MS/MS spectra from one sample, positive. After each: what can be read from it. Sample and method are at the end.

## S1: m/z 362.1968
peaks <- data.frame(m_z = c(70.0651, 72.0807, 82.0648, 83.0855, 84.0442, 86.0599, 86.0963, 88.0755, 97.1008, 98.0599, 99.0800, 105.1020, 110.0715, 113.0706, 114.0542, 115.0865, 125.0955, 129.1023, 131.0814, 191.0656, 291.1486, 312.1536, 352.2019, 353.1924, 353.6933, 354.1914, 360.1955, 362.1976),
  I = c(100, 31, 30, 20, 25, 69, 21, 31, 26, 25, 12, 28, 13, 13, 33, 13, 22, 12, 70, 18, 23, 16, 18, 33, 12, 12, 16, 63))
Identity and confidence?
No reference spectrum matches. No formula scored well. Low-mass fragments fit 131.0814 C5H11N2O2+, 129.1023 C6H13N2O+, 115.0865 C5H11N2O+, 114.0542 C5H8NO2+, 113.0706 C5H9N2O+, 105.1020 C4H13N2O+, 97.1008 C7H13+, 88.0755 C4H10NO+, 86.0963 C5H12N+, 86.0599 C4H8NO+, 84.0442 C4H6NO+, 83.0855 C6H11+, 82.0648 C5H8N+, 72.0807 C4H10N+, 70.0651 C4H8N+. Possible markers: 86.0963 (leucine or isoleucine immonium), 84.0442 (glutamate or glutamine fragment), 70.0651 (proline immonium). Eluted at 69 s.

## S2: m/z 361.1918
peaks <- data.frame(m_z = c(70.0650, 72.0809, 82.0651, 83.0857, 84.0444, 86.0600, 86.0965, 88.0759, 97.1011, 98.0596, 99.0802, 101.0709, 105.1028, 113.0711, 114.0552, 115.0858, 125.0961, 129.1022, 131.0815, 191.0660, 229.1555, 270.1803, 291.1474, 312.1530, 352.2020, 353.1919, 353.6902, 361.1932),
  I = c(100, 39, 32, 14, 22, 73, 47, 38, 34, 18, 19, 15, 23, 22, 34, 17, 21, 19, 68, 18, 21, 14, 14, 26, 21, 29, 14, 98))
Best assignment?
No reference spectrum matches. Tentative formulas, best first: C20H26FN2O3+, score 0.34; C23H25N2O2+, score 0.11. Low-mass fragments fit 131.0815 C5H11N2O2+, 129.1022 C6H13N2O+, 125.0961 C8H13O+, 115.0858 C5H11N2O+, 114.0552 C5H8NO2+, 113.0711 C5H9N2O+, 105.1028 C4H13N2O+, 101.0709 C4H9N2O+, 97.1011 C7H13+, 88.0759 C4H10NO+, 86.0965 C5H12N+, 86.0600 C4H8NO+, 84.0444 C4H6NO+, 83.0857 C6H11+, 82.0651 C5H8N+, 72.0809 C4H10N+, 70.0650 C4H8N+. Possible markers: 86.0965 (leucine or isoleucine immonium), 84.0444 (glutamate or glutamine fragment), 70.0650 (proline immonium). Eluted at 71 s.

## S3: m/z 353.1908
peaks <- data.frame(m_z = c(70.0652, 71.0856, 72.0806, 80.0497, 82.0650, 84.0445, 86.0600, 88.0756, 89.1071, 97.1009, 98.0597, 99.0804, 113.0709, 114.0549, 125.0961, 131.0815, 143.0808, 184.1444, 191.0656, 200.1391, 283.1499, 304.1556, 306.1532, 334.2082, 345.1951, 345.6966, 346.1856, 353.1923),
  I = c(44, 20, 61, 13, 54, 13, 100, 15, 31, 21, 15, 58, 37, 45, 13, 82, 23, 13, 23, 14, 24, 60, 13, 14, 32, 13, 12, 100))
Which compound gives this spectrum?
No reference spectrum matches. Tentative formulas, best first: C14H29N2O8+, score 0.25. Low-mass fragments fit 143.0808 C6H11N2O2+, 131.0815 C5H11N2O2+, 125.0961 C8H13O+, 114.0549 C5H8NO2+, 113.0709 C5H9N2O+, 99.0804 C6H11O+, 97.1009 C7H13+, 89.1071 C4H13N2+, 88.0756 C4H10NO+, 86.0600 C4H8NO+, 84.0445 C4H6NO+, 82.0650 C5H8N+, 80.0497 C5H6N+, 72.0806 C4H10N+, 71.0856 C5H11+, 70.0652 C4H8N+. Possible markers: 70.0652 (proline immonium). Eluted at 77 s.

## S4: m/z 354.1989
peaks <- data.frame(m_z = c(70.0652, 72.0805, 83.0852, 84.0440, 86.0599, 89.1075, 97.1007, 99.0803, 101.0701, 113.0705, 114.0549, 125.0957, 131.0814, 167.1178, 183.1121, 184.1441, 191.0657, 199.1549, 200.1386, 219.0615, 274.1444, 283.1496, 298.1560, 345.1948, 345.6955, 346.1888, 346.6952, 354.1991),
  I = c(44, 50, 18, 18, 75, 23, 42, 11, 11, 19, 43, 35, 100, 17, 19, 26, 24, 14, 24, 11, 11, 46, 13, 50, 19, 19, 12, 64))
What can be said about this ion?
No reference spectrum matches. No formula scored well. Low-mass fragments fit 131.0814 C5H11N2O2+, 114.0549 C5H8NO2+, 113.0705 C5H9N2O+, 97.1007 C7H13+, 89.1075 C4H13N2+, 86.0599 C4H8NO+, 84.0440 C4H6NO+, 83.0852 C6H11+, 72.0805 C4H10N+, 70.0652 C4H8N+. Possible markers: 84.0440 (glutamate or glutamine fragment), 70.0652 (proline immonium). Eluted at 85 s.

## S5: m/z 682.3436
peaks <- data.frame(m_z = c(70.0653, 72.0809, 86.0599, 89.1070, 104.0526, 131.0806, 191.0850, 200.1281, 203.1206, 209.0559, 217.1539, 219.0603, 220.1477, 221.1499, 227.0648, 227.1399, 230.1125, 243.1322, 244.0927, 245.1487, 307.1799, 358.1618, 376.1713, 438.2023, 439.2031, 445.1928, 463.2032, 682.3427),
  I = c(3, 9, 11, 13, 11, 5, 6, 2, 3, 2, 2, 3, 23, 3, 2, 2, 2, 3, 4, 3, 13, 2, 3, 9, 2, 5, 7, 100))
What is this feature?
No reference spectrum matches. No formula scored well. Low-mass fragments fit 89.1070 C4H13N2+, 86.0599 C4H8NO+, 72.0809 C4H10N+, 70.0653 C4H8N+. Eluted at 91 s.

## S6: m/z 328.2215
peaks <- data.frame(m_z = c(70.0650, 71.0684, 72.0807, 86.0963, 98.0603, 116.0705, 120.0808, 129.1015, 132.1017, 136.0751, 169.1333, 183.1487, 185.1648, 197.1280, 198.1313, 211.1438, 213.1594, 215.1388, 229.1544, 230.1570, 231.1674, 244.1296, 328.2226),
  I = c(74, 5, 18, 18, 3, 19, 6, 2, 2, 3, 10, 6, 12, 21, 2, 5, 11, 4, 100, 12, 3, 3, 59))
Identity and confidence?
Tentatively Diprotin B, CC(C)CC(NC(=O)C1CCCN1C(=O)C(N)C(C)C)C(=O)O or a related isomer (C16H29N3O4, [M+H]+). Class: Carboxylic acids and derivatives. Confidence 0.52. Eluted at 95 s.
Possible structures for C16H29N3O4 [M+H]+ (probability): Diprotin B, CC(C)CC(NC(=O)C1CCCN1C(=O)C(N)C(C)C)C(=O)O 0.18 | CCC(C)C(NC(=O)C1CCCN1C(=O)C(N)C(C)C)C(=O)O 0.11 | not listed 0.71
Peaks: m/z 70.0650 C4H8N+ | m/z 72.0807 C4H10N+ | m/z 86.0963 C5H12N+ | m/z 116.0705 C5H10NO2+ | m/z 120.0808 C8H10N+ | m/z 169.1333 C9H17N2O+ | m/z 183.1487 C10H19N2O+ | m/z 185.1648 C10H21N2O+ | m/z 197.1280 C10H17N2O2+ | m/z 211.1438 C11H19N2O2+ | m/z 213.1594 C11H21N2O2+ | m/z 215.1388 C10H19N2O3+ | m/z 229.1544 C11H21N2O3+ loss of C5H9NO | m/z 328.2226 C16H30N3O4+ precursor

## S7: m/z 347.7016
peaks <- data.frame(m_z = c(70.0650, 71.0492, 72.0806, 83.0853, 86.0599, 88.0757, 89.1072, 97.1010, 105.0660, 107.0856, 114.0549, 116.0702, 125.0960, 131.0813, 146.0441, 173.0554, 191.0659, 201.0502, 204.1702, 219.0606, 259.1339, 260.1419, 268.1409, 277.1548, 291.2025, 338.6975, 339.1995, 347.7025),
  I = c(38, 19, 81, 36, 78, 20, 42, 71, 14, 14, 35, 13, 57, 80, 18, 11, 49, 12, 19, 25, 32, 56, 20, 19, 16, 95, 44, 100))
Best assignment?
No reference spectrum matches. No formula scored well. Low-mass fragments fit 131.0813 C5H11N2O2+, 125.0960 C8H13O+, 116.0702 C5H10NO2+, 114.0549 C5H8NO2+, 107.0856 C8H11+, 105.0660 C3H9N2O2+, 97.1010 C7H13+, 89.1072 C4H13N2+, 88.0757 C4H10NO+, 86.0599 C4H8NO+, 83.0853 C6H11+, 72.0806 C4H10N+, 71.0492 C4H7O+, 70.0650 C4H8N+. Possible markers: 70.0650 (proline immonium). Eluted at 140 s.

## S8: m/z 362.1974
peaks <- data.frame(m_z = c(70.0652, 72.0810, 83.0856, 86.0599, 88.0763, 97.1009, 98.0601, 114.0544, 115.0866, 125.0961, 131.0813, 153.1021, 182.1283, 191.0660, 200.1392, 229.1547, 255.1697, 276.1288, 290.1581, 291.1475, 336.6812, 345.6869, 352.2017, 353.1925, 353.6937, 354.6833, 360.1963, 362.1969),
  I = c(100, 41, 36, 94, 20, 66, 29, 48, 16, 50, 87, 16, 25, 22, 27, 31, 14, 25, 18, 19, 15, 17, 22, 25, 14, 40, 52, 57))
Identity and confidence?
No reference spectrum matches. No formula scored well. Low-mass fragments fit 131.0813 C5H11N2O2+, 125.0961 C8H13O+, 115.0866 C5H11N2O+, 114.0544 C5H8NO2+, 98.0601 C5H8NO+, 97.1009 C7H13+, 88.0763 C4H10NO+, 86.0599 C4H8NO+, 83.0856 C6H11+, 72.0810 C4H10N+, 70.0652 C4H8N+. Possible markers: 70.0652 (proline immonium). Eluted at 140 s.

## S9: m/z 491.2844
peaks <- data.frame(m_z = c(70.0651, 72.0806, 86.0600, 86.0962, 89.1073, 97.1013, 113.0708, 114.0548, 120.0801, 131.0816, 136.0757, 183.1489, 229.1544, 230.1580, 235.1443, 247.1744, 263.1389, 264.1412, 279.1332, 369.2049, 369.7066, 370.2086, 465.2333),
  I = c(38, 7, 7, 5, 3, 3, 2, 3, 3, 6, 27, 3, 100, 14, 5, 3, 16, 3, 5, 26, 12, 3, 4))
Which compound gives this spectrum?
Ion C25H39N4O6+, likely [M+H]+ of C25H38N4O6; structure open. This scan alone may not settle the call. Confidence 0.79. Eluted at 151 s.
Possible structures for C25H38N4O6 [M+H]+ (probability): tyrosyl-l-valyl-l-prolyl-l-leucine, CC(C)CC(NC(=O)C1CCCN1C(=O)C(NC(=O)C(N)Cc1ccc(O)cc1)C(C)C)C(=O)O 0.27 | CCC(C)C(NC(=O)C1CCCN1C(=O)C(NC(=O)C(N)Cc1ccc(O)cc1)C(C)C)C(=O)O (in silico) 0.03 | not listed 0.70
Peaks: m/z 70.0651 C4H8N+ | m/z 72.0806 C4H10N+ | m/z 86.0600 C4H8NO+ | m/z 86.0962 C5H12N+ | m/z 131.0816 C5H11N2O2+ | m/z 136.0757 C8H10NO+ | m/z 229.1544 C11H21N2O3+ | m/z 235.1443 C13H19N2O2+ | m/z 263.1389 C14H19N2O3+ | m/z 279.1332 C14H19N2O4+

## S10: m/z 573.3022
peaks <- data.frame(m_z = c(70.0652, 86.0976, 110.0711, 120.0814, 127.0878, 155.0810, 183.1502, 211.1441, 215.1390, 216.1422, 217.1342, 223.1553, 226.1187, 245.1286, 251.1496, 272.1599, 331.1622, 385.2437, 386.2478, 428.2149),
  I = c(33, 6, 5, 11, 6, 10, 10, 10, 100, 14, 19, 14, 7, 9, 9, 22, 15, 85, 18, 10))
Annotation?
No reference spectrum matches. No formula scored well. Low-mass fragments fit 120.0814 C8H10N+, 70.0652 C4H8N+. Possible markers: 70.0652 (proline immonium). Eluted at 156 s.

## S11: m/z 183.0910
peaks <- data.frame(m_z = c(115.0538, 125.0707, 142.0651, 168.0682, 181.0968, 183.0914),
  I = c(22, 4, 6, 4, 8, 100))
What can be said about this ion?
Tentatively Harman, Cc1nccc2c1[nH]c1ccccc12 (C12H10N2, [M+H]+). Confidence 0.68. Eluted at 160 s.
Possible structures for C12H10N2 [M+H]+ (probability): Harman, Cc1nccc2c1[nH]c1ccccc12 0.68 | not listed 0.32
Peaks: m/z 115.0538 C9H7+ loss of C3H4N2 | m/z 142.0651 C10H8N+ loss of C2H3N | m/z 168.0682 C11H8N2+• | m/z 183.0914 C12H11N2+ precursor

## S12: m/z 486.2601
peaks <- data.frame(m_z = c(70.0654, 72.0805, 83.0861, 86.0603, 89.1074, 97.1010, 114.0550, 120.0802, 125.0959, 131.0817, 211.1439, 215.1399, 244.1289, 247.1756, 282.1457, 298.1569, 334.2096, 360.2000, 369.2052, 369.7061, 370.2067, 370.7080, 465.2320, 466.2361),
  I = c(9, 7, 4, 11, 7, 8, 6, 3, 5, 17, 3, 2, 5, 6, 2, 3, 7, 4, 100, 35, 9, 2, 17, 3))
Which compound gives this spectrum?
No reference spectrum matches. No formula scored well. Low-mass fragments fit 131.0817 C5H11N2O2+, 114.0550 C5H8NO2+, 97.1010 C7H13+, 89.1074 C4H13N2+, 86.0603 C4H8NO+, 72.0805 C4H10N+, 70.0654 C4H8N+. Eluted at 185 s.

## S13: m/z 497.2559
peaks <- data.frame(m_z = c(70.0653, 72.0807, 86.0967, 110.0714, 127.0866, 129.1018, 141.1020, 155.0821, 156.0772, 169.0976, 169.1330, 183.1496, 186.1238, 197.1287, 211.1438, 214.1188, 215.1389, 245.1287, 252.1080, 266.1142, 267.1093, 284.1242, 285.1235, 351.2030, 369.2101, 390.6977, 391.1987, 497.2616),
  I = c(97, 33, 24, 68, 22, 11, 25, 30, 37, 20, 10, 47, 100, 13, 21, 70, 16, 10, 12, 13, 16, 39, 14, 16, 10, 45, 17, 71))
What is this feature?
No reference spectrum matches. No formula scored well. Low-mass fragments fit 127.0866 C6H11N2O+, 110.0714 C5H8N3+, 86.0967 C5H12N+, 72.0807 C4H10N+, 70.0653 C4H8N+. Possible markers: 110.0714 (histidine immonium), 86.0967 (leucine or isoleucine immonium), 70.0653 (proline immonium). Eluted at 224 s.

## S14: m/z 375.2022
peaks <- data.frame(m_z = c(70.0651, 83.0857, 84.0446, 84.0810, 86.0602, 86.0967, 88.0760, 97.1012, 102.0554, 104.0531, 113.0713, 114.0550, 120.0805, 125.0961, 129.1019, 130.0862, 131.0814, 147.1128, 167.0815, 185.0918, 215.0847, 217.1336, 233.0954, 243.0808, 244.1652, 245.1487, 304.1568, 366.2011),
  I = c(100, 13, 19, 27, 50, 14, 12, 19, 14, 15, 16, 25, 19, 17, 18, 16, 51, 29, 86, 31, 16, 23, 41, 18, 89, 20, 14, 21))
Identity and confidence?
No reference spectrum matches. Tentative formulas, best first: C19H27N4O4+, score 0.29. Low-mass fragments fit 147.1128 C6H15N2O2+, 131.0814 C5H11N2O2+, 130.0862 C6H12NO2+, 125.0961 C8H13O+, 120.0805 C8H10N+, 114.0550 C5H8NO2+, 113.0713 C5H9N2O+, 102.0554 C4H8NO2+, 97.1012 C7H13+, 88.0760 C4H10NO+, 86.0967 C5H12N+, 86.0602 C4H8NO+, 84.0810 C5H10N+, 84.0446 C4H6NO+, 83.0857 C6H11+, 70.0651 C4H8N+. Possible markers: 120.0805 (phenylalanine immonium), 84.0810 (lysine or pipecolate immonium), 84.0446 (glutamate or glutamine fragment). Eluted at 227 s.

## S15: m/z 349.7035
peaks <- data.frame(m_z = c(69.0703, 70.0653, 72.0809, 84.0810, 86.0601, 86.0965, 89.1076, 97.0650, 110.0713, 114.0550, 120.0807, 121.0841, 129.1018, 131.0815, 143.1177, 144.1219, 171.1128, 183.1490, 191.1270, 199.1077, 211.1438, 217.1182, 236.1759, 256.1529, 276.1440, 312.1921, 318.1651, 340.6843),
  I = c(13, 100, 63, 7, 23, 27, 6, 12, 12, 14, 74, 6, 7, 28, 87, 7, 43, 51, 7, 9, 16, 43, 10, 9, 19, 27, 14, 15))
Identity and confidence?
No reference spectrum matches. No formula scored well. Low-mass fragments fit 131.0815 C5H11N2O2+, 120.0807 C8H10N+, 114.0550 C5H8NO2+, 110.0713 C5H8N3+, 97.0650 C6H9O+, 89.1076 C4H13N2+, 86.0965 C5H12N+, 86.0601 C4H8NO+, 84.0810 C5H10N+, 72.0809 C4H10N+, 70.0653 C4H8N+, 69.0703 C5H9+. Possible markers: 120.0807 (phenylalanine immonium), 86.0965 (leucine or isoleucine immonium), 70.0653 (proline immonium). Eluted at 229 s.

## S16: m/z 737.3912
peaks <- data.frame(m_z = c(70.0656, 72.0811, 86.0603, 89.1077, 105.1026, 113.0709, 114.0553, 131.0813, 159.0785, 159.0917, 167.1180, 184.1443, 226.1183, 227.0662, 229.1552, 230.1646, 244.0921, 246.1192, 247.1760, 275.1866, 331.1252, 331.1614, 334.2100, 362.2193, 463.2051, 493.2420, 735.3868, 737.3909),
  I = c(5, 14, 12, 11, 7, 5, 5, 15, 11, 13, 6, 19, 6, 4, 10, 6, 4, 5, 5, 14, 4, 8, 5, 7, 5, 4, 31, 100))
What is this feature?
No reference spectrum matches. No formula scored well. Low-mass fragments fit 167.1180 C9H15N2O+, 159.0917 C10H11N2+, 131.0813 C5H11N2O2+, 114.0553 C5H8NO2+, 113.0709 C5H9N2O+, 105.1026 C4H13N2O+, 89.1077 C4H13N2+, 86.0603 C4H8NO+, 72.0811 C4H10N+, 70.0656 C4H8N+. Possible markers: 159.0917 (tryptophan immonium), 70.0656 (proline immonium). Eluted at 248 s.

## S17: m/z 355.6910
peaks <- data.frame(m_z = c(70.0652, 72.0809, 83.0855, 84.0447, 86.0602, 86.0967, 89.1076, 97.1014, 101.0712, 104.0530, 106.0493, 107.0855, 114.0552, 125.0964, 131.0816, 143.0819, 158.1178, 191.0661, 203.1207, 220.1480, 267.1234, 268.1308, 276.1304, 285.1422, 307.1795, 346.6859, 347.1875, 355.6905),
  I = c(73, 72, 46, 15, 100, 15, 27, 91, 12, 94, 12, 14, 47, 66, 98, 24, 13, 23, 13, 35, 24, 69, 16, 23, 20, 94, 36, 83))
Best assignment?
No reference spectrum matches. No formula scored well. Low-mass fragments fit 143.0819 C6H11N2O2+, 131.0816 C5H11N2O2+, 125.0964 C8H13O+, 114.0552 C5H8NO2+, 107.0855 C8H11+, 106.0493 C3H8NO3+, 101.0712 C4H9N2O+, 97.1014 C7H13+, 89.1076 C4H13N2+, 86.0967 C5H12N+, 86.0602 C4H8NO+, 84.0447 C4H6NO+, 83.0855 C6H11+, 72.0809 C4H10N+, 70.0652 C4H8N+. Possible markers: 70.0652 (proline immonium). Eluted at 253 s.

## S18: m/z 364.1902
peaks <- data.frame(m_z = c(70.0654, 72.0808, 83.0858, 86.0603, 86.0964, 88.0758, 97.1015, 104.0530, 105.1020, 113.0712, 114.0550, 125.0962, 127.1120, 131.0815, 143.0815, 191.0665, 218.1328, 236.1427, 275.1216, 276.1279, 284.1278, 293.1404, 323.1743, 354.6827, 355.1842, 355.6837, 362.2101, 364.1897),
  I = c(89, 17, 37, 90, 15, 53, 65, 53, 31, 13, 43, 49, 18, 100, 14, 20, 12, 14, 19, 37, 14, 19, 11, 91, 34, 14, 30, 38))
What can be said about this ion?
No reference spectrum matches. No formula scored well. Losses from the precursor: C6H10O4 to 218.1328. Low-mass fragments fit 143.0815 C6H11N2O2+, 131.0815 C5H11N2O2+, 127.1120 C8H15O+, 125.0962 C8H13O+, 114.0550 C5H8NO2+, 113.0712 C5H9N2O+, 105.1020 C4H13N2O+, 97.1015 C7H13+, 88.0758 C4H10NO+, 86.0964 C5H12N+, 86.0603 C4H8NO+, 83.0858 C6H11+, 72.0808 C4H10N+, 70.0654 C4H8N+. Possible markers: 86.0964 (leucine or isoleucine immonium), 70.0654 (proline immonium). Eluted at 260 s.

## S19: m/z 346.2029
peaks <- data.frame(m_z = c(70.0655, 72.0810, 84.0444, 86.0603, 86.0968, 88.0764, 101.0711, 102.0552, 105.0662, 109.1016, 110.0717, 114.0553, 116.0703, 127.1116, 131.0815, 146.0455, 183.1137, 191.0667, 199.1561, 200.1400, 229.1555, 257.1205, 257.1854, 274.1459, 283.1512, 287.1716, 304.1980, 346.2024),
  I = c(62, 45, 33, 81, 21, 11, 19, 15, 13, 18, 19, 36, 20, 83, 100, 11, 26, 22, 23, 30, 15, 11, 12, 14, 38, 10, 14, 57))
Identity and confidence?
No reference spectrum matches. No formula scored well. Low-mass fragments fit 131.0815 C5H11N2O2+, 127.1116 C8H15O+, 116.0703 C5H10NO2+, 114.0553 C5H8NO2+, 109.1016 C8H13+, 105.0662 C3H9N2O2+, 102.0552 C4H8NO2+, 101.0711 C4H9N2O+, 88.0764 C4H10NO+, 86.0968 C5H12N+, 86.0603 C4H8NO+, 84.0444 C4H6NO+, 72.0810 C4H10N+, 70.0655 C4H8N+. Possible markers: 86.0968 (leucine or isoleucine immonium), 84.0444 (glutamate or glutamine fragment), 70.0655 (proline immonium). Eluted at 266 s.

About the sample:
Organism or sample type: Burkholderia cenocepacia
MS platform: impact II
Preparation in this study: Cultures extracted with ethyl acetate or C18 SPE; extracts analysed by UPLC-HRMS/MS on a Bruker impact II in positive mode.
Medium: M9 minimal medium
Strain: J2315
Method: positive mode, impact II
Extract: C18 SPE
Study: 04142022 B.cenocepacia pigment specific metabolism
